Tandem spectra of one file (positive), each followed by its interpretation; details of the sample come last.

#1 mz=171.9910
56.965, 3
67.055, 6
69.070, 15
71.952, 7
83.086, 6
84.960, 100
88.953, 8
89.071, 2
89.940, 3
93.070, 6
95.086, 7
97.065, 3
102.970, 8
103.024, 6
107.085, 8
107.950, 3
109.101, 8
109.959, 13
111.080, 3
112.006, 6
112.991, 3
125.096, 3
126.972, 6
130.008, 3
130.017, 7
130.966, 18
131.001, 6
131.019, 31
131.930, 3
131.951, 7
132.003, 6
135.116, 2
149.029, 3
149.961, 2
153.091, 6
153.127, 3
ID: Likely inorganic or metal-containing ion. A better scan would help confirm this. Confidence 0.78. RT = 1.1 min

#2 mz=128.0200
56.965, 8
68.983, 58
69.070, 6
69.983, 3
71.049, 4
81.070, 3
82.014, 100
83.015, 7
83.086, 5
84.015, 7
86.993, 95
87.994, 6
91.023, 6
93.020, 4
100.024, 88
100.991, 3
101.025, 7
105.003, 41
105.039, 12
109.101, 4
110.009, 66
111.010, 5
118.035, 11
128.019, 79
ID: Reads as magnesium adduct ion (MgC3H6NO3+). Confidence 0.56. RT = 1.1 min

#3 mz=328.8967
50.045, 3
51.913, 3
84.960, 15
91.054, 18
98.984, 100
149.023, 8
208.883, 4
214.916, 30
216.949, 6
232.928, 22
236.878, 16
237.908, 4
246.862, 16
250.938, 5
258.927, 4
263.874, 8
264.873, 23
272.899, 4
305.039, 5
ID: Likely inorganic or metal-containing ion. Confidence 0.80. RT = 1.1 min

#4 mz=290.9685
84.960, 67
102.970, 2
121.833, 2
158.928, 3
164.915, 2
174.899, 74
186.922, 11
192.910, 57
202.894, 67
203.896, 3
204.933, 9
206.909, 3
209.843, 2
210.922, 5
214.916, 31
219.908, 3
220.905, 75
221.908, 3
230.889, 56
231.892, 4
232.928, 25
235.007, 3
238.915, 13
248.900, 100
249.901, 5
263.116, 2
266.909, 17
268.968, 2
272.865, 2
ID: Likely inorganic or metal-containing ion. Confidence 0.80. RT = 1.1 min

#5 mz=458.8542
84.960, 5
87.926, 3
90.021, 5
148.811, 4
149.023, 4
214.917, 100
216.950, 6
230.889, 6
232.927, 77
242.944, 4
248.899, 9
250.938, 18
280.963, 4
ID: Likely inorganic or metal-containing ion. Confidence 0.80. RT = 1.1 min

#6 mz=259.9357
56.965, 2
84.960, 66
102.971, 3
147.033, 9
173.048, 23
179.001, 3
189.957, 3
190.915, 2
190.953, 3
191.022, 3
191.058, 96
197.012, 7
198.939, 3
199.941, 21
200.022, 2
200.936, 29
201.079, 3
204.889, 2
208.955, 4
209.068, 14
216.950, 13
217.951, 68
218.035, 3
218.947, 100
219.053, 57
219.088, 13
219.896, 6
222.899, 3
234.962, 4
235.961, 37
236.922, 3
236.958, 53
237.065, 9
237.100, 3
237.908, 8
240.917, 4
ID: Likely inorganic or metal-containing ion. Confidence 0.80. RT = 1.1 min

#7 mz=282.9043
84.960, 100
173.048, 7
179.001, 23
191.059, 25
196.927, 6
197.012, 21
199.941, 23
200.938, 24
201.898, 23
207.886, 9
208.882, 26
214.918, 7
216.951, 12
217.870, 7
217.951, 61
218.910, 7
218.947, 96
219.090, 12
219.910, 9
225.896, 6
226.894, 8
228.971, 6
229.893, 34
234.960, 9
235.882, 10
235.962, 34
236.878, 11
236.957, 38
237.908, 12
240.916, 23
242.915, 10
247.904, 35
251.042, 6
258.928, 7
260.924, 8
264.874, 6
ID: Likely inorganic or metal-containing ion. Confidence 0.80. RT = 1.1 min

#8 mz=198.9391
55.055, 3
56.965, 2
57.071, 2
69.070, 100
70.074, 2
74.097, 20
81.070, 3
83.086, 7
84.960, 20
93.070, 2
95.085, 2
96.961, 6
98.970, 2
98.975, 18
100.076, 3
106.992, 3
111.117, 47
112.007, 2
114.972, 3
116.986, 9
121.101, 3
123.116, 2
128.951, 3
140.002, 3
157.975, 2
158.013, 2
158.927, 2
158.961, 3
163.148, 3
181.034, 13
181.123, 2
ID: No annotation. RT = 1.1 min

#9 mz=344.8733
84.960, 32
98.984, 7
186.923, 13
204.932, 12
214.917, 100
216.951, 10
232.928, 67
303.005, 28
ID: Likely inorganic or metal-containing ion. Confidence 0.80. RT = 1.1 min

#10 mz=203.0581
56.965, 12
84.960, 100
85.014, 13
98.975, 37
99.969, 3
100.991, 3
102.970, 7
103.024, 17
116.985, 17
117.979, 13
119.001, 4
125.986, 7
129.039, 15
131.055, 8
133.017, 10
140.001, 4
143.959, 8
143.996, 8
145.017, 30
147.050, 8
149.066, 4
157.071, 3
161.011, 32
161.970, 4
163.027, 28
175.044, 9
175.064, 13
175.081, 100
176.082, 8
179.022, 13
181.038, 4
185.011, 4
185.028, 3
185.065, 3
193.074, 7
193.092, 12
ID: Precursor loses CO to 175.064, C3H6 to 161.011. RT = 1.1 min

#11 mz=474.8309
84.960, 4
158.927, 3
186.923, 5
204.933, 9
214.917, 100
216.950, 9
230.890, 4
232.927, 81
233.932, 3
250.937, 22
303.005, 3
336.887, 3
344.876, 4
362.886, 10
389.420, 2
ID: Likely inorganic or metal-containing ion. Confidence 0.80. RT = 1.1 min

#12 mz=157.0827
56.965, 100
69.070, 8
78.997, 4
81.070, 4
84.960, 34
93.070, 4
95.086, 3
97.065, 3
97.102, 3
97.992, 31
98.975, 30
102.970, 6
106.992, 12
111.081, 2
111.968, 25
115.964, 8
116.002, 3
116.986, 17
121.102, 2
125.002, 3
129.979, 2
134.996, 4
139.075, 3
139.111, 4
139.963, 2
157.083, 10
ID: Ion formula probably C6H14NaO3+. A better scan would help confirm this. Some main peaks are unassigned, so the spectrum may be mixed. RT = 1.1 min

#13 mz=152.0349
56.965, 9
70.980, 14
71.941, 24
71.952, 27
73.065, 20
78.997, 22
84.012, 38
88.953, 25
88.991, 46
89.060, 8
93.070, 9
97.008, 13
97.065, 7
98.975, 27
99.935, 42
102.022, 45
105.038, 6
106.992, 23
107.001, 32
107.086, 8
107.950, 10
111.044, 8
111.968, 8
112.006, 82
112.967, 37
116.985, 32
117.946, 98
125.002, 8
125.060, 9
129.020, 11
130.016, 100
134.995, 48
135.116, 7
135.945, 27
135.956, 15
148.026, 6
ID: By mass alone: 89.060 C4H9O2+, 73.065 C4H9O+. RT = 1.1 min

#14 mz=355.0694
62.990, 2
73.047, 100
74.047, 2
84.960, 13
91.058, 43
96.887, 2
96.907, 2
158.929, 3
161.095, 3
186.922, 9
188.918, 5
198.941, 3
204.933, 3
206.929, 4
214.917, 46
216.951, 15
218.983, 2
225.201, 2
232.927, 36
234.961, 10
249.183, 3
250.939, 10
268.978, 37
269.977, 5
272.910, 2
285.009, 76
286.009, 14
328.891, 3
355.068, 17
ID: Likely inorganic or metal-containing ion. Confidence 0.80. RT = 1.1 min

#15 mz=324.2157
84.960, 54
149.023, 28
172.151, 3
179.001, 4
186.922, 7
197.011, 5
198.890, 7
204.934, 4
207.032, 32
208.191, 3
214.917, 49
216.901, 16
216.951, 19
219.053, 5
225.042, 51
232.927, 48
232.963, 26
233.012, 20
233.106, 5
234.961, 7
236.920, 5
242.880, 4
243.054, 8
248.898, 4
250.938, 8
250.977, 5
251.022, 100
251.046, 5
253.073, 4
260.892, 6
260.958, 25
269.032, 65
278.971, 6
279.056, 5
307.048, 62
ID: Ion C18H30NO4+, likely [M+NH4]+ of C18H26O4; structure open. Some main peaks are unassigned, so the spectrum may be mixed. RT = 1.1 min

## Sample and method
The study covers: Bacteria, Fungi
Mass spectrometer: Q Exactive Plus
Setting: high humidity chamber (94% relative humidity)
Material: building material coupon swab
Title: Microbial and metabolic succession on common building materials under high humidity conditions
Keywords: metabolomics, built environment
